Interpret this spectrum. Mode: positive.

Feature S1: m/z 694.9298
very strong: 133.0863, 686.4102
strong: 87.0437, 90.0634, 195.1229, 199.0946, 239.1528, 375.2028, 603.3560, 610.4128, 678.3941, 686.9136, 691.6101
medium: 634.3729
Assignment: Fragments with one fitting formula: 133.0863 C6H13O3+, 87.0437 C4H7O2+. Often a marker: 133.0863 (polyethylene glycol unit); isomers are possible. Formula: undetermined. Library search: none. RT 0.7 min.

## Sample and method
Mass spectrometer: 6560 Q-TOF LC/MS
Study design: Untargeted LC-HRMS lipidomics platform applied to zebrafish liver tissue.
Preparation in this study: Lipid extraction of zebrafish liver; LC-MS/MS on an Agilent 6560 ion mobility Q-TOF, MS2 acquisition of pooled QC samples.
Run type: pooled QC
Data set: Lipidomics of zebrafish liver tissues
